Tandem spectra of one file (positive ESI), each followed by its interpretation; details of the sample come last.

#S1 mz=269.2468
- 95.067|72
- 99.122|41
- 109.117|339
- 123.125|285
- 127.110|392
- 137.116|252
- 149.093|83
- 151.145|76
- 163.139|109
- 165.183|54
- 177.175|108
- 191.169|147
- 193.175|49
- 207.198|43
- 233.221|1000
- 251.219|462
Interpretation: Ion formula probably C17H33O2+. A better scan would help confirm this. Much of the strong signal is not assigned to this ion. Elutes at 12.8 min.

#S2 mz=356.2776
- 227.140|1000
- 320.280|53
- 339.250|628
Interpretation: Ion formula probably C20H38NO4+. A better scan would help confirm this. Much of the strong signal is not assigned to this ion. Elutes at 12.8 min.

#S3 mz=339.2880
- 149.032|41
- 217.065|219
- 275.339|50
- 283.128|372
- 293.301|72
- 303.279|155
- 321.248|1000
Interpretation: The ion is C21H39O3+. A better scan would help confirm this. Much of the strong signal is not assigned to this ion. Elutes at 12.8 min.

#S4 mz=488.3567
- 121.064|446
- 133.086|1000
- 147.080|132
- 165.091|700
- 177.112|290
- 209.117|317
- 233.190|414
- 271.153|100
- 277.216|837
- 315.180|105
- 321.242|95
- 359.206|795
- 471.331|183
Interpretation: [M+NH4]+ of C26H46O7, probably CC(C)(C)CC(C)(C)c1ccc(OCCOCCOCCOCCOCCOCCO)cc1. Likely class: Benzene and substituted derivatives. Estimated probability 0.73. Elutes at 12.9 min.
Annotated peaks: 121.064 C8H9O+; 147.080 C10H11O+; 165.091 C10H13O2+; 209.117 C12H17O3+; 233.190 C16H25O+ from *CCOc1ccc(C(C)(C)CC(C)(C)C)cc1; 271.153 C14H23O5+; 315.180 C16H27O6+; 359.206 C18H31O7+ from *c1ccc(OCCOCCOCCOCCOCCOCCO)cc1; 471.331 C26H47O7+ loss of NH3
Structure candidates for C26H46O7 [M+NH4]+, most likely first: CC(C)(C)CC(C)(C)c1ccc(OCCOCCOCCOCCOCCOCCO)cc1: 73%; none of these: 27%

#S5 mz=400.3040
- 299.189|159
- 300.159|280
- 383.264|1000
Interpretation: Ion formula probably C22H42NO5+. Elutes at 12.9 min.

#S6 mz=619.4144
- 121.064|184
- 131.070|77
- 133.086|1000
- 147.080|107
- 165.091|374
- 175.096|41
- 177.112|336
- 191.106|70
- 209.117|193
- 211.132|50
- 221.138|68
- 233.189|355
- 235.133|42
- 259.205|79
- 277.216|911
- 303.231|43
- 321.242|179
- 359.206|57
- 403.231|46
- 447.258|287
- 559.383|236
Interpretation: Candidate ion formulas, none certain: C31H59N2O10+, score 0.11. Elutes at 12.9 min.

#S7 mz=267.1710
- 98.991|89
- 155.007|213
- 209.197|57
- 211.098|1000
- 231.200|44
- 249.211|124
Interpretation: The ion is C12H28O4P+. A better scan would help confirm this. Much of the strong signal is not assigned to this ion. Elutes at 12.9 min.

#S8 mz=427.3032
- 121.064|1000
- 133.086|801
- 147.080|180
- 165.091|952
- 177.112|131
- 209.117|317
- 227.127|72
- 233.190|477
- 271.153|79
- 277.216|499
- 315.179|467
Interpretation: [M+H]+ of C24H42O6; best candidate, uncertain: CC(C)(C)CC(C)(C)c1ccc(OCCOCCOCCOCCOCCO)cc1. Likely class: Benzene and substituted derivatives. Estimated probability 0.69. Elutes at 13.0 min.
Annotated peaks: 121.064 C8H9O+; 147.080 C10H11O+; 165.091 C10H13O2+; 209.117 C12H17O3+; 227.127 C12H19O4+; 233.190 C16H25O+; 271.153 C14H23O5+; 277.216 C18H29O2+; 315.179 C16H27O6+
Structure candidates for C24H42O6 [M+H]+, most likely first: CC(C)(C)CC(C)(C)c1ccc(OCCOCCOCCOCCOCCO)cc1: 69%; CCCCCC(C)(C)c1ccc(OCCOCCOCCOCCOCCO)cc1: 4%; none of these: 27%

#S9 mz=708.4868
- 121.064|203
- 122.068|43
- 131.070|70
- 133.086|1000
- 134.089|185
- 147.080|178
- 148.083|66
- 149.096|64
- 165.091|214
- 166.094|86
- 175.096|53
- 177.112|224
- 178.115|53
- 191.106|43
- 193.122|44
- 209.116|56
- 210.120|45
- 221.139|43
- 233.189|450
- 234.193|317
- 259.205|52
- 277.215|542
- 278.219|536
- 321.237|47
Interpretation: Tentatively CCCCCCCCc1ccc(OCCOCCOCCOCCOCCOCCOCCOCCOCCOCCOCCO)cc1 or a related isomer (C36H66O12, [M+NH4]+). Estimated probability 0.51. Elutes at 13.0 min.
Annotated peaks: 121.064 C8H9O+; 131.070 C6H11O3+; 133.086 C6H13O3+; 147.080 C10H11O+; 149.096 C10H13O+; 165.091 C10H13O2+; 175.096 C8H15O4+; 177.112 C8H17O4+; 191.106 C12H15O2+; 193.122 C12H17O2+; 209.116 C12H17O3+; 233.189 C16H25O+; 259.205 C18H27O+; 277.215 C18H29O2+
Structure candidates for C36H66O12 [M+NH4]+, most likely first: CCCCCCCCc1ccc(OCCOCCOCCOCCOCCOCCOCCOCCOCCOCCOCCO)cc1: 21%; Octoxynol-11, CC(C)(C)CC(C)(C)c1ccc(OCCOCCOCCOCCOCCOCCOCCOCCOCCOCCOCCO)cc1: 19%; none of these: 60%

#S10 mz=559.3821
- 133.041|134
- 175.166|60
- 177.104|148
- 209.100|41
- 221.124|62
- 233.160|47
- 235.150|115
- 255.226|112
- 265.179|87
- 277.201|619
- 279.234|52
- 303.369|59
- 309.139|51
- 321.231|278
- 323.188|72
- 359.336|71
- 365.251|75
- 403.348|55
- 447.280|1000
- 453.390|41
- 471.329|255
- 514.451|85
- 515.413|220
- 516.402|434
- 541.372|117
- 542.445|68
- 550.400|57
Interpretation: The ion is C30H55O9+. A better scan would help confirm this. Much of the strong signal is not assigned to this ion. Elutes at 13.1 min.

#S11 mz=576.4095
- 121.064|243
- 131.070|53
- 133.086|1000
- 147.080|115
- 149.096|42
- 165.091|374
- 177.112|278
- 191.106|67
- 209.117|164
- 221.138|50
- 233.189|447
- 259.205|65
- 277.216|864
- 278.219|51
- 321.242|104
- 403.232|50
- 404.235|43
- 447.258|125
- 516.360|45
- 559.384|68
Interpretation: [M+NH4]+ of C30H54O9; best candidate, uncertain: Anapoe-X-114, CC(C)(C)CC(C)(C)c1ccc(OCCOCCOCCOCCOCCOCCOCCOCCO)cc1. Likely class: Benzene and substituted derivatives. Estimated probability 0.61. Elutes at 13.1 min.
Annotated peaks: 121.064 C8H9O+; 131.070 C6H11O3+; 133.086 C6H13O3+; 147.080 C10H11O+; 149.096 C10H13O+; 165.091 C10H13O2+; 177.112 C8H17O4+; 191.106 C12H15O2+; 209.117 C12H17O3+; 221.138 C10H21O5+; 233.189 C16H25O+; 259.205 C18H27O+; 277.216 C18H29O2+; 403.232 C20H35O8+; 447.258 C22H39O9+; 559.384 C30H55O9+ loss of NH3
Structure candidates for C30H54O9 [M+NH4]+, most likely first: Anapoe-X-114, CC(C)(C)CC(C)(C)c1ccc(OCCOCCOCCOCCOCCOCCOCCOCCO)cc1: 61%; none of these: 39%

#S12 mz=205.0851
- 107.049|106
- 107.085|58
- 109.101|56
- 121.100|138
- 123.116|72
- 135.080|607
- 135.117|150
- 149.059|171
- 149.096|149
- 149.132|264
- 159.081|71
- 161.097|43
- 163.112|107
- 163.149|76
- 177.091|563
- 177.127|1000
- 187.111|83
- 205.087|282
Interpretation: Ion formula probably C12H13O3+. Estimated probability 0.71. Elutes at 13.1 min.
Annotated peaks: 107.049 C7H7O+ loss of C5H6O2; 107.085 C8H11+ loss of C4H2O3; 121.100 C9H13+ loss of C3O3; 135.080 C9H11O+ loss of C3H2O2; 149.059 C9H9O2+ loss of C3H4O; 149.096 C10H13O+ loss of C2O2; 159.081 C11H11O+ loss of CH2O2; 177.091 C11H13O2+ loss of CO; 205.087 C12H13O3+ (precursor)

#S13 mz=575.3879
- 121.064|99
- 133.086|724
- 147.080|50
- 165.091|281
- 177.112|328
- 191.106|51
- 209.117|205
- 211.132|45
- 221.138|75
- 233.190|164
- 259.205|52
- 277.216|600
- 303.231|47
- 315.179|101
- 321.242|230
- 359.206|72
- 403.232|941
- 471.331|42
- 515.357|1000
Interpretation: Candidate ion formulas, none certain: C29H55N2O9+, score 0.19. Elutes at 13.1 min.

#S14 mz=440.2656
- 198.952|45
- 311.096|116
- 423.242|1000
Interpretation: [M+NH4]+ of C20H38O7S; probably Docusate, CCCCC(CC)COC(=O)CC(C(=O)OCC(CC)CCCC)S(=O)(=O)O or a near isomer. Likely class: Fatty Acyls. A better scan would help confirm this. Estimated probability 0.78. Elutes at 13.1 min.
Annotated peaks: 423.242 C20H39O7S+ loss of NH3
Structure candidates for C20H38O7S [M+NH4]+, most likely first: Docusate, CCCCC(CC)COC(=O)CC(C(=O)OCC(CC)CCCC)S(=O)(=O)O: 47%; 1,4-dioctoxy-1,4-dioxobutane-2-sulfonic acid, CCCCCCCCOC(=O)CC(C(=O)OCCCCCCCC)S(=O)(=O)O: 8%; CCCC(C)C(CC)OC(=O)CC(C(=O)OC(CC)C(C)CCC)S(=O)(=O)O: 5%; 1,4-di(octan-2-yloxy)-1,4-dioxobutane-2-sulfonic acid, CCCCCCC(C)OC(=O)CC(C(=O)OC(C)CCCCCC)S(=O)(=O)O: 4%; 1,4-di(octan-3-yloxy)-1,4-dioxobutane-2-sulfonic acid, CCCCCC(CC)OC(=O)CC(C(=O)OC(CC)CCCCC)S(=O)(=O)O: 4%; none of these: 32%

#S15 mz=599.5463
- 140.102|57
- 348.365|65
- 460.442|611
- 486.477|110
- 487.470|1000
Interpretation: Likely formula C35H66N8 ([M+H]+, ion C35H67N8+). A better scan would help confirm this. Estimated probability 0.82. Elutes at 13.2 min.
Annotated peaks: 486.477 C32H60N3+; 487.470 C31H59N4+
Structure candidates for C35H66N8 [M+H]+, most likely first: CC(C)(C)CC(C)(C)Nc1nc2nc(n1)N(C1CC(C)(C)NC(C)(C)C1)CCCCCCN2C1CC(C)(C)NC(C)(C)C1: 20%; Cc1nc(NC2CCCCC2)nc(N(CCCCCCN(C)C2CC(C)(C)NC(C)(C)C2)C2CC(C)(C)NC(C)(C)C2)n1: 5%; none of these: 75%

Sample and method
Sample origin: Homo sapiens
MS platform: LTQ Orbitrap Velos
Preparation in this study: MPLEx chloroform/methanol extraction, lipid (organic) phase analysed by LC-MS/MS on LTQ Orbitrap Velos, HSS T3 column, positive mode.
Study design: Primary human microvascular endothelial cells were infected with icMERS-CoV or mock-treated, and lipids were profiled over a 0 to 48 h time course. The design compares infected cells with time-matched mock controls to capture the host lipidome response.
Run details: treatment: mock infection; time: 0 h; method: lipidomics, positive mode, HSS T3 column, LTQ Orbitrap Velos; extract: MPLEx chloroform phase (lipids); material: primary human microvascular endothelial cells
Title: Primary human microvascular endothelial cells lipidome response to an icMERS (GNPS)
Tags: omics, lipidomics, MERS-CoV
